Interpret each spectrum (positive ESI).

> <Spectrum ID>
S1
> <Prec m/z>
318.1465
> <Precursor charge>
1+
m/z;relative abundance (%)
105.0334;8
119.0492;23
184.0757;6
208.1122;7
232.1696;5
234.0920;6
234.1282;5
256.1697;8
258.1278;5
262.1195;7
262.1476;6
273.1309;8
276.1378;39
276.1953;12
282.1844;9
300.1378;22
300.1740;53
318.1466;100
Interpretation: No confident match or formula. RT = 214 s

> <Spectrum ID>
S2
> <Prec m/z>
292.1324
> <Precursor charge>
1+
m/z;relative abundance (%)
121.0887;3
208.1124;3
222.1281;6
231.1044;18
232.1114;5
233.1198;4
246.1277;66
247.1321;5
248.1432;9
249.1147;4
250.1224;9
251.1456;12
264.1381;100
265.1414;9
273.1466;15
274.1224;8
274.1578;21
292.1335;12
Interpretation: Reads as metal adduct ion. (p = 0.55). RT = 213 s

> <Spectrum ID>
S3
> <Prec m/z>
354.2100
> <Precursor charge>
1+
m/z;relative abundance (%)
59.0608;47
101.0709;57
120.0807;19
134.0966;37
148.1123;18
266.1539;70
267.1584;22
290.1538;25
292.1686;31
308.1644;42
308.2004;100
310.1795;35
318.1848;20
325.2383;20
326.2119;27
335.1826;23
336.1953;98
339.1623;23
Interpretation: Small ions: 148.1123 C10H14N+, 134.0966 C9H12N+, 120.0807 C8H10N+, 101.0709 C4H9N2O+, 59.0608 C2H7N2+. RT = 210 s

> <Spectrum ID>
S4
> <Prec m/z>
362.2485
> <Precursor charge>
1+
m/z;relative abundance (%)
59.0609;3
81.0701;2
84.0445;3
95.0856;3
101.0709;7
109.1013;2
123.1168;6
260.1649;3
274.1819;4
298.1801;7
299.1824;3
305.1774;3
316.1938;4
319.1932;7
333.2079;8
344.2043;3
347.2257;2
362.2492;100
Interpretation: Tentative composition C25H32NO+. A better scan would help confirm this. RT = 206 s

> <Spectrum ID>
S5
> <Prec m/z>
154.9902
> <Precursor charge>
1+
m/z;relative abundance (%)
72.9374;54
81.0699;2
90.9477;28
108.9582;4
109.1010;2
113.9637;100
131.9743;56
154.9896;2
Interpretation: Reads as inorganic or metal-containing ion. (p = 0.80). RT = 209 s

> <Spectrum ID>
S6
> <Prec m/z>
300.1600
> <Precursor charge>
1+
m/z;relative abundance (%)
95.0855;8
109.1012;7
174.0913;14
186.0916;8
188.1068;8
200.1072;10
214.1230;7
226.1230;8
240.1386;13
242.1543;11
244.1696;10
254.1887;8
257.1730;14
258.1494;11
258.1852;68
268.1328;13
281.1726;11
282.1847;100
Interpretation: Tentative composition C18H22NO3+. RT = 212 s

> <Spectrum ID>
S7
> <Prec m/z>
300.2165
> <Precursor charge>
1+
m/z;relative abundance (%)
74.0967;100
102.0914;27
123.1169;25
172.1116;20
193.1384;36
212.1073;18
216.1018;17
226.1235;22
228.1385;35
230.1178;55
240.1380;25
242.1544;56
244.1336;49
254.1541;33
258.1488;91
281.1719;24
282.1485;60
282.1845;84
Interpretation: Tentative composition C16H30NO4+. RT = 203 s

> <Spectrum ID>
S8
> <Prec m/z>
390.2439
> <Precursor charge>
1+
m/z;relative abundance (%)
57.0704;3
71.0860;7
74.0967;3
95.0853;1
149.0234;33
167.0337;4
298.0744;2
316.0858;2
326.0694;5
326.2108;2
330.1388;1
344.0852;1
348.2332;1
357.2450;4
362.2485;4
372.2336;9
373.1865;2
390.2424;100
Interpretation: Mass differences fit H2O to 372.2336, CO to 362.2485. Small ions: 74.0967 C4H12N+, 71.0860 C5H11+, 57.0704 C4H9+. Ranked ion formulas (unconfirmed): C18H36N3O4S+, score 0.26. RT = 210 s

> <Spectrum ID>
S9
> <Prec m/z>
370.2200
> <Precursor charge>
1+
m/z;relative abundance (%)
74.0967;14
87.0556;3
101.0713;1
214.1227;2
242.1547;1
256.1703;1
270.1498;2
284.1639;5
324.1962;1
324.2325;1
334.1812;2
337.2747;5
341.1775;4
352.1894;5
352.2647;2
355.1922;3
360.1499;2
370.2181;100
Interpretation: Small ions: 101.0713 C4H9N2O+, 87.0556 C3H7N2O+, 74.0967 C4H12N+. RT = 209 s

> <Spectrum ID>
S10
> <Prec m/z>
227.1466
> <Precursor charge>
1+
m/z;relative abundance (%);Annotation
62.9903;1;CH3OS+
67.0545;1;C5H7+
77.0057;4;C2H5OS+
79.0543;1;C6H7+
81.0700;7;C6H9+
83.0856;1;C6H11+
93.0699;1;C7H9+
95.0855;11;C7H11+
107.0856;1;C8H11+
109.1013;3;C8H13+
121.1012;5;C9H13+
135.1168;3;C10H15+
137.1323;1;C10H17+
151.1483;2;C11H19+
172.1121;1;
177.1640;6;C13H21+
186.1278;3;
227.1466;100;C13H23OS+ precursor
Interpretation: Likely formula C13H22OS ([M+H]+, ion C13H23OS+). (p = 0.85). RT = 207 s

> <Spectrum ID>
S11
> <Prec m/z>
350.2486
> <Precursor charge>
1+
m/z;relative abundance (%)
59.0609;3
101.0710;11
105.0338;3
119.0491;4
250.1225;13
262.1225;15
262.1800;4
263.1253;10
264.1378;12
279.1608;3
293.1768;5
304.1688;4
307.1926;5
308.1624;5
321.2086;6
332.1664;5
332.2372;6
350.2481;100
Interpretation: Tentative composition C24H32NO+. A better scan would help confirm this. RT = 208 s

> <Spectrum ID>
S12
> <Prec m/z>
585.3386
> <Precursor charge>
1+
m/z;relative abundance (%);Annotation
81.0700;13;C6H9+
84.0445;3;
84.0809;7;C5H10N+
95.0856;2;
99.0441;5;C5H7O2+
102.0914;9;C5H12NO+
115.0390;8;C5H7O3+
123.1168;33;C9H15+
145.0496;3;
159.0653;23;C7H11O4+
176.0917;4;
202.1074;14;C9H16NO4+
216.1233;100;C10H18NO4+
217.1266;4;
242.1389;4;C12H20NO4+
324.2168;7;C18H30NO4+
371.2179;19;C18H31N2O6+
585.3386;18;C29H49N2O10+ precursor
Interpretation: Tentative composition C29H49N2O10+. (p = 0.58). RT = 207 s

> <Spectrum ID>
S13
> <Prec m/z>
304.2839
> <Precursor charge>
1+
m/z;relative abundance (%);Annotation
56.0499;7;C3H6N+
57.0703;25;C4H9+
58.0656;8;C3H8N+
71.0858;21;C5H11+
73.0651;3;C4H9O+
74.0603;13;C3H8NO+
85.1013;12;C6H13+
86.0601;2;C4H8NO+
88.0757;15;C4H10NO+
118.0862;5;C5H12NO2+
122.0812;32;C4H12NO3+
256.2634;10;C16H34NO+
261.0903;2;
262.1804;4;
263.1451;5;
286.1575;14;
287.1615;2;
304.2838;100;C17H38NO3+ precursor
Interpretation: Likely formula C17H37NO3 ([M+H]+, ion C17H38NO3+). (p = 0.81). RT = 213 s.
Structure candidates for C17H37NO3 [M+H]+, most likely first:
- N,N-bis(2-hydroxyethyl)tridecan-1-amine oxide, CCCCCCCCCCCCC[N+]([O-])(CCO)CCO (0.49)
- something else (0.51)

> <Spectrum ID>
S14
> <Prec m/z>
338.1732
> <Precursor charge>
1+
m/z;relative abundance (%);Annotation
101.0712;9;
236.1078;4;C16H14NO+
238.1228;5;C16H16NO+
250.1223;6;C17H16NO+
250.1585;7;C18H20N+
250.1807;4;C15H24NO2+
252.1379;11;C17H18NO+
276.1372;4;
278.1537;9;C19H20NO+
282.1483;5;C18H20NO2+
292.1685;7;C18H23NNaO+
294.1485;7;
296.1646;16;C19H22NO2+
309.2085;4;
320.1641;13;
320.2015;4;
320.2359;9;
338.1725;100;C19H25NNaO3+ precursor
Interpretation: Likely formula C19H25NO3 ([M+Na]+, ion C19H25NNaO3+). This ion alone may not settle the call. (p = 0.79). RT = 204 s

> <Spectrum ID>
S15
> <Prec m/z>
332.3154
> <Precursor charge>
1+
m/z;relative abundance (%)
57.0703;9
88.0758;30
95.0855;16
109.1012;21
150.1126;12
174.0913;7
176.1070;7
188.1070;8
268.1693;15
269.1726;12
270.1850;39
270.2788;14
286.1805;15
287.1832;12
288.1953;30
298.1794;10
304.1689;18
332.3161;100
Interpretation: Tentative composition C19H42NO3+. RT = 212 s

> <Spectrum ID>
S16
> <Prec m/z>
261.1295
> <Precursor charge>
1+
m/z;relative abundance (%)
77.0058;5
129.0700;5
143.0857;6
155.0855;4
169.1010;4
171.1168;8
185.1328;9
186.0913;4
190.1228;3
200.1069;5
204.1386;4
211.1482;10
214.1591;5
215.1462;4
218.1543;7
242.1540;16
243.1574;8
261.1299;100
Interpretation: Small ions: 171.1168 C13H15+, 169.1010 C13H13+, 155.0855 C12H11+, 143.0857 C11H11+, 129.0700 C10H9+. RT = 202 s

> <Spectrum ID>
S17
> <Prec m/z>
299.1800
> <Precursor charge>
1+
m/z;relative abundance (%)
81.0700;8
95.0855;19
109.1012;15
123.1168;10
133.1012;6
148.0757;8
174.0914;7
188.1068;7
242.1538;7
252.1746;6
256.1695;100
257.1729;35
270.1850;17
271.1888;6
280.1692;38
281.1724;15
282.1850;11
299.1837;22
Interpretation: Small ions: 133.1012 C10H13+, 123.1168 C9H15+, 109.1012 C8H13+, 95.0855 C7H11+, 81.0700 C6H9+. RT = 209 s

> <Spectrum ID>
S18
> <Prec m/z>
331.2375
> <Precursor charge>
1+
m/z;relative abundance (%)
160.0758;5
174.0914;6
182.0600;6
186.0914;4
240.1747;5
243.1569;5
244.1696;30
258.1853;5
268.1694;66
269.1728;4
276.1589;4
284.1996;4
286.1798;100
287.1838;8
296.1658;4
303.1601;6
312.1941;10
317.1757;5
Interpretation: Mass differences fit C2H7N to 286.1798. Ranked ion formulas (unconfirmed): C20H31N2O2+, score 0.39. RT = 203 s

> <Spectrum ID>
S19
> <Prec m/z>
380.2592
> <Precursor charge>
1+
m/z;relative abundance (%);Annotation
89.0596;3;
95.0856;3;C7H11+
105.0338;2;C7H5O+
118.0862;2;C5H12NO2+
119.0493;12;C8H7O+
120.0529;2;
195.1228;2;
294.1490;2;C19H20NO2+
322.0741;2;
338.1729;4;
338.2467;2;C23H32NO+
340.0855;5;
347.2615;12;
348.2310;2;C24H30NO+
362.1735;4;
362.2119;3;
362.2486;6;C25H32NO+
380.2586;100;C25H34NO2+ precursor
Interpretation: Tentative composition C25H34NO2+. A better scan would help confirm this. (p = 0.55). RT = 205 s

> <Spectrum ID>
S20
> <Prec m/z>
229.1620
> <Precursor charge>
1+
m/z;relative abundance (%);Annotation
69.0702;4;C5H9+
77.0057;5;C2H5OS+
81.0700;6;C6H9+
83.0856;7;C6H11+
91.0212;4;C3H7OS+
95.0855;9;C7H11+
97.1012;6;C7H13+
109.1012;9;C8H13+
111.1169;3;C8H15+
123.1168;9;C9H15+
160.0757;3;
174.0913;6;
186.1278;3;
188.1069;9;
195.1169;5;
202.1227;3;
213.1283;3;
229.1621;100;C13H25OS+ precursor
Interpretation: Likely formula C13H24OS ([M+H]+, ion C13H25OS+). A better scan would help confirm this. (p = 0.76). RT = 211 s

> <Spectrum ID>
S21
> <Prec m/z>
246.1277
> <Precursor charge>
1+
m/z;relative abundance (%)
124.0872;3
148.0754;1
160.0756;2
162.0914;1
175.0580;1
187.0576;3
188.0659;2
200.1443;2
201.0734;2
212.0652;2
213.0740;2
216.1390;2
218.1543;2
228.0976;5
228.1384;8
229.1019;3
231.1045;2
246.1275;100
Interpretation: Ion formula C18H16N+; adduct and structure open. A better scan would help confirm this. RT = 203 s

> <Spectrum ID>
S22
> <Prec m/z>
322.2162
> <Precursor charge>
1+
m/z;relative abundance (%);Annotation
210.0915;4;C14H12NO+
234.1275;3;
235.1356;4;
248.1440;5;C18H18N+
249.1520;4;
262.1217;7;
262.1579;6;
264.1374;5;C18H18NO+
276.1383;3;
280.1337;3;
280.1694;9;C19H22NO+
294.1857;4;C20H24NO+
303.1569;10;
304.1317;7;
304.1669;8;
304.2053;100;C22H26N+
305.2087;11;
322.2166;87;C22H28NO+ precursor
Interpretation: Likely formula C22H27NO ([M+H]+, ion C22H28NO+). (p = 0.85). RT = 203 s.
Structure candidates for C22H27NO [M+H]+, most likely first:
- sequifenadine, Cc1ccccc1C(O)(c1ccccc1C)C1CN2CCC1CC2 (0.49)
- CCCC(CC)c1ccc2c(n1)C1=C(C)C(O)C1=CC=CCC=C2 (0.05)
- something else (0.46)

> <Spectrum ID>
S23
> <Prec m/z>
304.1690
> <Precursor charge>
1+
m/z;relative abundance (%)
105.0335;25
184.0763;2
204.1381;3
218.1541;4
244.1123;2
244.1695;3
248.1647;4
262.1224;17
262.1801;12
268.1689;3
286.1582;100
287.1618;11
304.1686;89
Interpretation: Mass differences fit H2O to 286.1582, C3H6 to 262.1224. Ranked ion formulas (unconfirmed): C21H22NO+, score 0.90; C13H26N3O3S+, score 0.10. The first would be C21H21NO as [M+H]+. If C21H22NO+: peaks explained: 286.1582 C21H20N+, 262.1224 C18H16NO+, 105.0335 C7H5O+. RT = 204 s

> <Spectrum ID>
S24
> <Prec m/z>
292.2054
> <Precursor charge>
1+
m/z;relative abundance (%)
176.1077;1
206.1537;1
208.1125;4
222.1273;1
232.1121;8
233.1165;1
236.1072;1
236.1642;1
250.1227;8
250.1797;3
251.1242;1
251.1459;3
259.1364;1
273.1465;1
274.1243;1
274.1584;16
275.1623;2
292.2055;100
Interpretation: Tentative composition C21H26N+. A better scan would help confirm this. RT = 202 s

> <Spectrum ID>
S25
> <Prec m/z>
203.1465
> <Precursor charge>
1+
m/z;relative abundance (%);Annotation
55.0547;10;C4H7+
57.0704;5;C4H9+
62.9903;3;CH3OS+
69.0702;17;C5H9+
71.0859;7;C5H11+
77.0058;29;C2H5OS+
81.0701;3;C6H9+
83.0857;14;C6H11+
85.1012;3;C6H13+
91.0212;4;C3H7OS+
95.0856;5;C7H11+
97.1012;20;C7H13+
101.0418;2;C5H9S+
105.0366;2;C4H9OS+
111.1167;4;C8H15+
115.0577;2;C6H11S+
184.1122;4;
203.1463;100;C11H23OS+ precursor
Interpretation: Likely formula C11H22OS ([M+H]+, ion C11H23OS+). (p = 0.76). RT = 202 s

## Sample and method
Source given for the study: environmental samples
Acquired on: Q Exactive
Preparation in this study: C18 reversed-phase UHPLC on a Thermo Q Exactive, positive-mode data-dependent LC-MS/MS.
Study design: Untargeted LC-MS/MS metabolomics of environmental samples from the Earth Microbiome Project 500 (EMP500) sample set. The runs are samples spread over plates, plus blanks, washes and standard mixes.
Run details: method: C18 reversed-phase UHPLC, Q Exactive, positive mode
Project: EMP 500 Metabolomics
